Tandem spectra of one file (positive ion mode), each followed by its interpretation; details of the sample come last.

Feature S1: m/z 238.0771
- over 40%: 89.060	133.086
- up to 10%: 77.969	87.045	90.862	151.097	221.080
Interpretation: Unknown. Elutes at 0.9 min.

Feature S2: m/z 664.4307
- over 40%: 89.060 [C4H9O2+]
- 10 to 40%: 57.070 [C4H9+]	71.086 [C5H11+]	85.102 [C6H13+]	91.890	133.086 [C6H13O3+]
- up to 10%: 87.044 [C4H7O2+]	177.113 [C8H17O4+]	219.903	239.151
Interpretation: Best ion formula, uncertain: C30H66NO12S+. Elutes at 6.0 min.
Ranked candidates for C30H62O12S [M+NH4]+: CCCCCCCCCCCCCCOCCOCCOCCOCCOCCOCCOCCOCCOS(=O)(=O)O 0.45; none of these 0.55

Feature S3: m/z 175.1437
- over 40%: 86.097 [C5H12N+ (C3H7NO2 lost)]
- 10 to 40%: 119.086	133.101	157.101
- up to 10%: 86.034	91.890	105.071	150.039	153.116
Interpretation: Ion C8H19N2O2+, likely [M+H]+ of C8H18N2O2; structure open. Elutes at 4.4 min.

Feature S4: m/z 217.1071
- over 40%: 111.081 [C7H11O+]	139.076 [C8H11O2+ (C2H6O3 lost)]	143.070 [C7H11O3+ (C3H6O2 lost)]
- 10 to 40%: 69.070 [C5H9+]	79.054 [C6H7+]	97.065 [C6H9O+]	125.060 [C7H9O2+ (C3H8O3 lost)]	182.089	217.108 [precursor]
- up to 10%: 161.081 [C7H13O4+ (C3H4O lost)]
Interpretation: Best ion formula, uncertain: C10H17O5+. Elutes at 2.1 min.

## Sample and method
Sample origin: Homo sapiens
Acquired on: Q Exactive
Study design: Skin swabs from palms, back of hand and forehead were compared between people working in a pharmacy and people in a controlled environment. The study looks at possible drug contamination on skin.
Material: skin swab
Dataset: Pharm vs Control Skin study
Repository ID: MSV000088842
